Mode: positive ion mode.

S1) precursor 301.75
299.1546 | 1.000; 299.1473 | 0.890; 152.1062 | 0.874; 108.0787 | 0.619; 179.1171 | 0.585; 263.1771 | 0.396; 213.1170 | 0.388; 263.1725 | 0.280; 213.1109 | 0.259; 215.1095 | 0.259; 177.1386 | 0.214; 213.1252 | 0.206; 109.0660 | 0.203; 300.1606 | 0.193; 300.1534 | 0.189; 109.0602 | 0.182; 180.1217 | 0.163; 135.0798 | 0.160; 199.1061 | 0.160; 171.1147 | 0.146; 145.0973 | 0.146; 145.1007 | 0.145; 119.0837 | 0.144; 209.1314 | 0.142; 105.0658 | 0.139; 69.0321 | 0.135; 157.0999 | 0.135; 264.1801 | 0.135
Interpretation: No confident formula. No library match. Observed at 9.5 min.

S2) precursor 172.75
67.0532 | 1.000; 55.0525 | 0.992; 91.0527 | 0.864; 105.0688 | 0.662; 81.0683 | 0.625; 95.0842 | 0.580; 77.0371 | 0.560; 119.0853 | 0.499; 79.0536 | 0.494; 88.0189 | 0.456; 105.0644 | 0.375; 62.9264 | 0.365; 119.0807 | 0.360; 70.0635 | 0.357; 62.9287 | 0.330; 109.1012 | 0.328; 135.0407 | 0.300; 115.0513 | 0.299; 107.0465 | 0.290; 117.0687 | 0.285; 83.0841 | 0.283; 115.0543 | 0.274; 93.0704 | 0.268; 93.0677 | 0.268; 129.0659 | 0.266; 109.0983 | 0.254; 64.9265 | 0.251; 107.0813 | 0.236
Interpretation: No confident formula. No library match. Observed at 9.5 min.

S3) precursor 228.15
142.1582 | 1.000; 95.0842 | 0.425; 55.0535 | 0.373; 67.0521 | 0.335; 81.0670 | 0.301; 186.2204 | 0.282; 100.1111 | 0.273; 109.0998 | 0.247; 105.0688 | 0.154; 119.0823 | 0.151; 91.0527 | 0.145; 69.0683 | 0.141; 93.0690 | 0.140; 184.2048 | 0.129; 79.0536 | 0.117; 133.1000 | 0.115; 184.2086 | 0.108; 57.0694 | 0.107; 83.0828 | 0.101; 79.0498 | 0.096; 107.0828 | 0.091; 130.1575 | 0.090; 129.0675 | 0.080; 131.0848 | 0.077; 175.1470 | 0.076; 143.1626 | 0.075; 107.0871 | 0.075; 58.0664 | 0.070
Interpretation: Small ions: 57.0694 C4H9+. No confident formula. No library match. Observed at 9.5 min.

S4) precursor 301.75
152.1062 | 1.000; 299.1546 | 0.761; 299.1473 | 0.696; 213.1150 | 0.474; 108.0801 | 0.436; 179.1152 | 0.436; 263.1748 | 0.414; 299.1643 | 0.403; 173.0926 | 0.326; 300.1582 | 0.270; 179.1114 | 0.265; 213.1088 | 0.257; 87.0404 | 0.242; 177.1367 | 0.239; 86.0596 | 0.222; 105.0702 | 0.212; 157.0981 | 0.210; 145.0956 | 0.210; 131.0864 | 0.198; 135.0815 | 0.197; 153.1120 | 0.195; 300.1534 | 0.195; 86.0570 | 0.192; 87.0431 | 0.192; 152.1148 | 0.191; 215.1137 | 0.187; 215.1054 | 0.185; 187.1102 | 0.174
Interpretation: Small ions: 86.0596 C4H8NO+. No confident formula. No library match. Observed at 9.5 min.

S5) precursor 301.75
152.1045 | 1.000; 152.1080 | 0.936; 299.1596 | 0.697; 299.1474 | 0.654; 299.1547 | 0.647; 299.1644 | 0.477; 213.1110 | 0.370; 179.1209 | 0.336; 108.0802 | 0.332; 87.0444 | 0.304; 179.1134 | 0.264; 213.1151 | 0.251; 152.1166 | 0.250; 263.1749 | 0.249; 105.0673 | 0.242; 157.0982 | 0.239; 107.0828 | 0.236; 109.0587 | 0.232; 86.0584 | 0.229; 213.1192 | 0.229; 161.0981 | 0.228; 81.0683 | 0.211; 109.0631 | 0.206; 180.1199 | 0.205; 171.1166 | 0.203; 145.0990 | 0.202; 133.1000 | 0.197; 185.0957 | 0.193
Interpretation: Small ions: 87.0444 C4H7O2+. No confident formula. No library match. Observed at 9.5 min.

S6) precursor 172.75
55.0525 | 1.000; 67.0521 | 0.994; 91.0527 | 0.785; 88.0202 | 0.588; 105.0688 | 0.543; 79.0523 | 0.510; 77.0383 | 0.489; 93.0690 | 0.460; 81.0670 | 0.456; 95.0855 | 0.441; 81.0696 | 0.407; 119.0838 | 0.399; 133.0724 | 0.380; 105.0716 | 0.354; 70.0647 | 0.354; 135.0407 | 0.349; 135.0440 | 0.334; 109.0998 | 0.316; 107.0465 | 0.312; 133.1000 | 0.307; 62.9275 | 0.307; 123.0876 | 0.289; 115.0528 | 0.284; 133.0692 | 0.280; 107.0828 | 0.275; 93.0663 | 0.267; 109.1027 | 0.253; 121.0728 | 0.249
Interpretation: No confident formula. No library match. Observed at 9.5 min.

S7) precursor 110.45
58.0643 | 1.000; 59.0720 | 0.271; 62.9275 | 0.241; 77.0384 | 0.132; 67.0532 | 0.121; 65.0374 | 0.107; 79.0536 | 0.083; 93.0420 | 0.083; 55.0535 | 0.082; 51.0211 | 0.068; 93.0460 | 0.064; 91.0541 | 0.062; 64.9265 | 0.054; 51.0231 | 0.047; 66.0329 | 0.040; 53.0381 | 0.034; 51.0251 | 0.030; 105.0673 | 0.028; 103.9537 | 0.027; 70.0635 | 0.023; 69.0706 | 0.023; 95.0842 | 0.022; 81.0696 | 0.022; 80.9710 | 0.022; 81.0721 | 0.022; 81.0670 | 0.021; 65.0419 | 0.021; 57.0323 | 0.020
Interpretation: No confident formula. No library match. Observed at 9.5 min.

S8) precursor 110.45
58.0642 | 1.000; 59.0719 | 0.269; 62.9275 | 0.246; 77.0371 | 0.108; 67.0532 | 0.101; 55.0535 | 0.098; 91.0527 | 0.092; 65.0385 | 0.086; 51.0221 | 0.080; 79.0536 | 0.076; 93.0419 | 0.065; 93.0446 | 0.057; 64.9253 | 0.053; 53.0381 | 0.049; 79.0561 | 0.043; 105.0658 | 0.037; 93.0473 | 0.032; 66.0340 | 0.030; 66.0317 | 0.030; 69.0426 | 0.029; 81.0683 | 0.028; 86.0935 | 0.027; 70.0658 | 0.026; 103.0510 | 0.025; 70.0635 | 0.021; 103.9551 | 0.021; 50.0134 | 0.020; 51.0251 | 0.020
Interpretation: No confident formula. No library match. Observed at 9.5 min.

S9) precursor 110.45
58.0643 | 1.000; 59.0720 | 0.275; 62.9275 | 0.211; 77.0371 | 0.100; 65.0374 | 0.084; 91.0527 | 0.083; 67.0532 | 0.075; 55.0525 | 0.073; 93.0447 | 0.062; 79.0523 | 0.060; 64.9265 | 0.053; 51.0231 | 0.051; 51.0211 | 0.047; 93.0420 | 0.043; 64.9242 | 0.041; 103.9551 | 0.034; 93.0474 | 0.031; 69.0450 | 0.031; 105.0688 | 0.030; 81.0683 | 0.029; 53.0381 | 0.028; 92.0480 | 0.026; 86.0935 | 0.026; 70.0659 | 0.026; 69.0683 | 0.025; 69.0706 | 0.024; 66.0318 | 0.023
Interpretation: No confident formula. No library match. Observed at 9.5 min.

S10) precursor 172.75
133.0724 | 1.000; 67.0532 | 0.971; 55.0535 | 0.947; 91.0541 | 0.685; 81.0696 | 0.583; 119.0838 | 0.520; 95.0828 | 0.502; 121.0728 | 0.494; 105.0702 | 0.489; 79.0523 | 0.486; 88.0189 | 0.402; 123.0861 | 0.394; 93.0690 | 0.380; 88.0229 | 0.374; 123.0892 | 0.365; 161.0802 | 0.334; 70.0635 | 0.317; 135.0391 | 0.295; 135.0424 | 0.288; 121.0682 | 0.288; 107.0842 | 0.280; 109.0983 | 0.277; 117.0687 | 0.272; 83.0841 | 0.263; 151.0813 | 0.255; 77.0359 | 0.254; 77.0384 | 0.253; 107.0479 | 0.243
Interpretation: No confident formula. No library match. Observed at 9.5 min.

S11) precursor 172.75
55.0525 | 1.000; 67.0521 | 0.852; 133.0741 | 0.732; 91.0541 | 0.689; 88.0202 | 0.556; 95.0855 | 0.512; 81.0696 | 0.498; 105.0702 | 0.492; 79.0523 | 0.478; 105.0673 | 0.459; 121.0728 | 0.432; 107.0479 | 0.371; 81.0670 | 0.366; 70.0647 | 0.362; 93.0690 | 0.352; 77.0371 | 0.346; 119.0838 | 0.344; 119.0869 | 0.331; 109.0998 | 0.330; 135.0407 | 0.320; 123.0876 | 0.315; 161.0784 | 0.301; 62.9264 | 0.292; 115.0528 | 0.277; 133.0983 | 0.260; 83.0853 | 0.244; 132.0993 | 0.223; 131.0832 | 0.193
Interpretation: No confident formula. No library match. Observed at 9.5 min.

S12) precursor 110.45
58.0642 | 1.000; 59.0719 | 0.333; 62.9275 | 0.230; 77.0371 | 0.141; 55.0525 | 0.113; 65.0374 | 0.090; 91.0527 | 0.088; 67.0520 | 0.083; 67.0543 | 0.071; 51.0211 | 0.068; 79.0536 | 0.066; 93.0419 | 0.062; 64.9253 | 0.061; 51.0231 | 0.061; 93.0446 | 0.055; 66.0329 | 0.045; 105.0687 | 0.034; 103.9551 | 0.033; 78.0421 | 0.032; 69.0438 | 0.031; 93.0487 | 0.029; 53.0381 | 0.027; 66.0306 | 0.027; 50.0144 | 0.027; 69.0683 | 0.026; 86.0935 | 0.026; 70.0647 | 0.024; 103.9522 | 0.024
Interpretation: No confident formula. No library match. Observed at 9.5 min.

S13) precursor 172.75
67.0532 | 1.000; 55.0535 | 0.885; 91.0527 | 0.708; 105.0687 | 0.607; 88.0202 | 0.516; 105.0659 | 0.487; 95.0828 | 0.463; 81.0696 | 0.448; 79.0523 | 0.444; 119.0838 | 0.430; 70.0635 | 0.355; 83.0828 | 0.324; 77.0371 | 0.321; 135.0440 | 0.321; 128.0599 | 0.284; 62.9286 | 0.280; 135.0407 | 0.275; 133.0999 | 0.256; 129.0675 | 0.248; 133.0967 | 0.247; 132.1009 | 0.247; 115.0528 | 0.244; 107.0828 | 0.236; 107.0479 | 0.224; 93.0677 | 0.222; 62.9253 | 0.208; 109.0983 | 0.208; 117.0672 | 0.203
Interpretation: No confident formula. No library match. Observed at 9.5 min.

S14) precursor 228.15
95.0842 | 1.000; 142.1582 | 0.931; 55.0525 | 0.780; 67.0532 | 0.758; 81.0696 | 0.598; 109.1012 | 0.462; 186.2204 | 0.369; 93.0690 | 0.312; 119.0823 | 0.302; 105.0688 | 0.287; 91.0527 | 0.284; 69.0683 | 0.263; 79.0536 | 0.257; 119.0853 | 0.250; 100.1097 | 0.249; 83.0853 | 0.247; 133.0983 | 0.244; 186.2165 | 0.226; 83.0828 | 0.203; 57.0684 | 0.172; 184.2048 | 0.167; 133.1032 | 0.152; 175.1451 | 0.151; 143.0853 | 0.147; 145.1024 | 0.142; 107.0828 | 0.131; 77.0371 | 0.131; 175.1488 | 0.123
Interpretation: Small ions: 143.0853 C11H11+, 119.0853 C9H11+, 109.1012 C8H13+, 83.0853 C6H11+, 81.0696 C6H9+. No confident formula. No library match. Observed at 9.5 min.

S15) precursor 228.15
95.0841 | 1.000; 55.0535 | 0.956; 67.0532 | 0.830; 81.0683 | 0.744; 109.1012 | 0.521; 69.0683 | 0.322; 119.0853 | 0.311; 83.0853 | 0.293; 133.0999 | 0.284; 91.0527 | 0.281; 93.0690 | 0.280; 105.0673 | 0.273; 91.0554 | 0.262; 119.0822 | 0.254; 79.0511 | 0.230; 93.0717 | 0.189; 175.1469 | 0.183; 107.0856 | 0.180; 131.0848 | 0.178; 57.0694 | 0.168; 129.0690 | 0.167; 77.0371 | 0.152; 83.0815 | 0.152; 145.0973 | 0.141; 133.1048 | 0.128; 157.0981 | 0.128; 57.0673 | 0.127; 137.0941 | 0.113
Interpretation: Small ions: 119.0853 C9H11+, 109.1012 C8H13+, 107.0856 C8H11+, 83.0853 C6H11+. No confident formula. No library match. Observed at 9.5 min.

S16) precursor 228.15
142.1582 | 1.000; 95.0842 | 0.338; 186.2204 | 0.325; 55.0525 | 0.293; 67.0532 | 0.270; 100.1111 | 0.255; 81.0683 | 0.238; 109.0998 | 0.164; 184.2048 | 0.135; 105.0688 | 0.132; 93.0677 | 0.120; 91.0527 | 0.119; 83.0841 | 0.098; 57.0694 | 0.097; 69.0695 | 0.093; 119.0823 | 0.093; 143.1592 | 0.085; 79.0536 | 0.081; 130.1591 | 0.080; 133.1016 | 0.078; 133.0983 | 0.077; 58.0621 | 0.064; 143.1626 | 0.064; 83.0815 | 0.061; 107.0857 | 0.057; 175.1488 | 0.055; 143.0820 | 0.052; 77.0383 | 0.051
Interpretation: Small ions: 133.1016 C10H13+, 107.0857 C8H11+, 77.0383 C6H5+, 69.0695 C5H9+, 57.0694 C4H9+. No confident formula. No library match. Observed at 9.5 min.

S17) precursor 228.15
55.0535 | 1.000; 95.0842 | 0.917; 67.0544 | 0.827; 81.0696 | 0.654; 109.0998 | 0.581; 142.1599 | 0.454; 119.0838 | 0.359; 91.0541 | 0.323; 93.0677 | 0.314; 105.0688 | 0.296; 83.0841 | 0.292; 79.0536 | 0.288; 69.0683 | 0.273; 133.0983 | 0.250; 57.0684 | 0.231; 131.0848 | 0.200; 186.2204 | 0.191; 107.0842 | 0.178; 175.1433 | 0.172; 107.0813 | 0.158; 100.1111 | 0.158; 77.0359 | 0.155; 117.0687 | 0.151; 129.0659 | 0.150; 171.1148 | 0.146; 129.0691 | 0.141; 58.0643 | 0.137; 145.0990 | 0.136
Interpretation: Small ions: 107.0813 C3H11N2O2+, 91.0541 C7H7+, 81.0696 C6H9+, 67.0544 C5H7+. Commonly read as 91.0541 (benzyl or tropylium), though other structures fit. No confident formula. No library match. Observed at 9.5 min.

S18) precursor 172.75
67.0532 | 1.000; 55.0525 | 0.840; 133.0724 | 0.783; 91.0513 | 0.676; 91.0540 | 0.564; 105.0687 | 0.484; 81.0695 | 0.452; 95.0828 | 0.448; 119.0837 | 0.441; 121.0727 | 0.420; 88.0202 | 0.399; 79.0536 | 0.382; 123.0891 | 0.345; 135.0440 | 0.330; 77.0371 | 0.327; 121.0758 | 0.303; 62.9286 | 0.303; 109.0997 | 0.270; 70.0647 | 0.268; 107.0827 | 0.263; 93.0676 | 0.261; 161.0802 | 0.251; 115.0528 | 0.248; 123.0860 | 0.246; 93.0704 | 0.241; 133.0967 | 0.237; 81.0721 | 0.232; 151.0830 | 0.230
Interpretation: No confident formula. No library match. Observed at 9.5 min.

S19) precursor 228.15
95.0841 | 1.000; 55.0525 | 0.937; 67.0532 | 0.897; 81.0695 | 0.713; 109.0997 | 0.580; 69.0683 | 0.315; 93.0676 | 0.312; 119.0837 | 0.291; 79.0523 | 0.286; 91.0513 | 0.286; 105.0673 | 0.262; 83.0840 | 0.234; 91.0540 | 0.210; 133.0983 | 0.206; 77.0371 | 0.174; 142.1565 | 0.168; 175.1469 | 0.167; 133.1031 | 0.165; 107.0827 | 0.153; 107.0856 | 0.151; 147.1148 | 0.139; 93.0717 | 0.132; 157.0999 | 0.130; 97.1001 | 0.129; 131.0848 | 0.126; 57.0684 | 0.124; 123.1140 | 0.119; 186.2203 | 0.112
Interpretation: Small ions: 107.0856 C8H11+, 91.0540 C7H7+, 81.0695 C6H9+. Commonly read as 91.0540 (benzyl or tropylium), though other structures fit. No confident formula. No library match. Observed at 9.5 min.

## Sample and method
Study organism: Water
Material: drinking water passive sampler extract
Method: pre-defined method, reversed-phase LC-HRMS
